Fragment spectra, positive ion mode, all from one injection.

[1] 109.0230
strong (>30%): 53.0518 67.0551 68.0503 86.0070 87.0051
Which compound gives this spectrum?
Likely inorganic or metal-containing ion. This scan alone may not settle the call. Confidence 0.78. Retention time: 10.7 min.

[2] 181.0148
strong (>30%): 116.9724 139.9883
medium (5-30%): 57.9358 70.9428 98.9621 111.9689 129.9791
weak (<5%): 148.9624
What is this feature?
Likely inorganic or metal-containing ion. Confidence 0.80. Retention time: 10.7 min.

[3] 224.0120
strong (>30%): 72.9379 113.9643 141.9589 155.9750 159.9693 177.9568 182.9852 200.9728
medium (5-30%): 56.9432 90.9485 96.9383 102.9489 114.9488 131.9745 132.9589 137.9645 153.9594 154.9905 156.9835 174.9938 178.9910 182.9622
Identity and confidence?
Likely inorganic or metal-containing ion. Confidence 0.80. Retention time: 10.8 min.

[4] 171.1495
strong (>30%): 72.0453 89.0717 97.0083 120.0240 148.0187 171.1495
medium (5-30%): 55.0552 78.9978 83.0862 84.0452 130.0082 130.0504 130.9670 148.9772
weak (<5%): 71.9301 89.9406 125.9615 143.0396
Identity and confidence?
C9H19N2O+; most likely C9H18N2O as [M+H]+. No structure assigned. Confidence 0.79. Retention time: 10.8 min.
Candidates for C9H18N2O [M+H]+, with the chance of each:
  43% 3-Cyclohexyl-1,1-dimethylurea, CN(C)C(=O)NC1CCCCC1
  57% other

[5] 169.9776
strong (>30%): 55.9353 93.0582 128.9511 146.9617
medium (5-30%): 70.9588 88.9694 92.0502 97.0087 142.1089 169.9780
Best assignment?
Likely inorganic or metal-containing ion. Confidence 0.80. Retention time: 10.8 min.

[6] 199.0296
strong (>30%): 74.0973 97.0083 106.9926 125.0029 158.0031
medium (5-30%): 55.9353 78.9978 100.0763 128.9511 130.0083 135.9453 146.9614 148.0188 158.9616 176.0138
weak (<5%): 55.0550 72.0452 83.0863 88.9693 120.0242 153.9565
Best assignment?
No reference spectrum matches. No formula scored well. Retention time: 10.8 min.

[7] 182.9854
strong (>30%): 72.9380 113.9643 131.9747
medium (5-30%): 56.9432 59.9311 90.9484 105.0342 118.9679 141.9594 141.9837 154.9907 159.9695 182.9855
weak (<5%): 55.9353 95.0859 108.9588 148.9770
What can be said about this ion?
Likely inorganic or metal-containing ion. Confidence 0.80. Retention time: 10.8 min.

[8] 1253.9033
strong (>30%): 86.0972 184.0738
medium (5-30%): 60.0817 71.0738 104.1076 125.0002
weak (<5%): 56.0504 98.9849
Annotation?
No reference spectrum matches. No formula scored well. Fragments with one fitting formula: 104.1076 C5H14NO+, 86.0972 C5H12N+, 60.0817 C3H10N+. Retention time: 10.8 min.

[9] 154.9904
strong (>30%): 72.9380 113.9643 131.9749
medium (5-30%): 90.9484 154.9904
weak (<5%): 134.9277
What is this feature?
Likely inorganic or metal-containing ion. Confidence 0.80. Retention time: 10.8 min.

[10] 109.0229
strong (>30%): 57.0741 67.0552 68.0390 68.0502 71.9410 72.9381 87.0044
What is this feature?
Likely inorganic or metal-containing ion. This scan alone may not settle the call. Confidence 0.72. Retention time: 10.8 min.

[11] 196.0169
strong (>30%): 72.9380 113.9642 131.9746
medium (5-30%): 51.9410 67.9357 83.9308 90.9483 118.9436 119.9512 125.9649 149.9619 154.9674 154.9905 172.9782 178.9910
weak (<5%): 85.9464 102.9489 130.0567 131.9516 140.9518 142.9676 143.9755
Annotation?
Likely inorganic or metal-containing ion. Confidence 0.80. Retention time: 10.9 min.

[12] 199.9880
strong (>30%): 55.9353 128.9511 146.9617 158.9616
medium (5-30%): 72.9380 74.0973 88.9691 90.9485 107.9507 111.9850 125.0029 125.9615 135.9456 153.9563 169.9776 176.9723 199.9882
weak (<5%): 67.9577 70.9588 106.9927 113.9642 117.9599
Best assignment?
Likely inorganic or metal-containing ion. Confidence 0.80. Retention time: 10.9 min.

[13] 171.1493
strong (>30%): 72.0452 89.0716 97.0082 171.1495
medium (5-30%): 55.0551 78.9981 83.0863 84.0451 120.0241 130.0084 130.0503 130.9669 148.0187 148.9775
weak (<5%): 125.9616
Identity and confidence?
C9H19N2O+; most likely C9H18N2O as [M+H]+. No structure assigned. Confidence 0.79. Retention time: 10.9 min.
Candidates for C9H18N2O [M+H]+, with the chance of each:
  43% 3-Cyclohexyl-1,1-dimethylurea, CN(C)C(=O)NC1CCCCC1
  57% other

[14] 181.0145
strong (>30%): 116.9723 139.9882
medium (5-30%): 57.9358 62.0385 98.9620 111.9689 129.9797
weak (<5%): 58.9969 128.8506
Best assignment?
Likely inorganic or metal-containing ion. Confidence 0.80. Retention time: 10.9 min.

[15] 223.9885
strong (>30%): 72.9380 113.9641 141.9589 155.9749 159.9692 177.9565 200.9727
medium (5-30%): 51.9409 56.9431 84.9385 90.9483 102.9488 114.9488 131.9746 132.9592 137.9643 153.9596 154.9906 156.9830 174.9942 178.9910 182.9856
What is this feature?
Likely inorganic or metal-containing ion. Confidence 0.80. Retention time: 10.9 min.

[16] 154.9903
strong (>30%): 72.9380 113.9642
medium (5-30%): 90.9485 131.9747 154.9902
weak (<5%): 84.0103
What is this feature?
Likely inorganic or metal-containing ion. Confidence 0.80. Retention time: 10.9 min.

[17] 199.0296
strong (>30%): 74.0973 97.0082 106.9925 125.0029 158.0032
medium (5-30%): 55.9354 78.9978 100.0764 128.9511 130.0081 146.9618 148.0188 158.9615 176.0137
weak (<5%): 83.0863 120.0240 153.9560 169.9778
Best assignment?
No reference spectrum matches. No formula scored well. Retention time: 10.9 min.

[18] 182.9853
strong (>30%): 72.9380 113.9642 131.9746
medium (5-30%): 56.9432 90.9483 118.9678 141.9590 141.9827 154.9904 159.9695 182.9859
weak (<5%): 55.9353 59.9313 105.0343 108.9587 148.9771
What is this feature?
Likely inorganic or metal-containing ion. Confidence 0.80. Retention time: 10.9 min.

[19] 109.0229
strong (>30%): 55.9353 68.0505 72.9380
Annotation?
Likely inorganic or metal-containing ion. This scan alone may not settle the call. Confidence 0.78. Retention time: 10.9 min.

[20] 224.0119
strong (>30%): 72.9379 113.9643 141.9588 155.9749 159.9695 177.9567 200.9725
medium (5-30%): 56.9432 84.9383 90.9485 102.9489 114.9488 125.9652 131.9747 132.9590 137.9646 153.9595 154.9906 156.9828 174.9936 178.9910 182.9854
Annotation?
Likely inorganic or metal-containing ion. Confidence 0.80. Retention time: 10.9 min.

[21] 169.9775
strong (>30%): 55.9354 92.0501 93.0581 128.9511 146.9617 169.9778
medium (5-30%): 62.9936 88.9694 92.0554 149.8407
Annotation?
Likely inorganic or metal-containing ion. Confidence 0.80. Retention time: 10.9 min.

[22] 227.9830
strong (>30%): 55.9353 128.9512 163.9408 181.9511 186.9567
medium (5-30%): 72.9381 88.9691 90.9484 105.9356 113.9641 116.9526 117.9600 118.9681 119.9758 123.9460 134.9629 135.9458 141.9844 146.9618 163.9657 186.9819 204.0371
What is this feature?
Likely inorganic or metal-containing ion. Confidence 0.80. Retention time: 10.9 min.

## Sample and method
Organism: Mus musculus
Instrument: Q Exactive
Preparation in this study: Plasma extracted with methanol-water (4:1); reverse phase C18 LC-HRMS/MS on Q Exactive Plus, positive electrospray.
Material: blood plasma
Extract: methanol-water (4:1)
Treatment: prebiotic
Method: C18 positive, Q Exactive Plus
Strain: C57Bl/6j
Health: healthy
Dataset: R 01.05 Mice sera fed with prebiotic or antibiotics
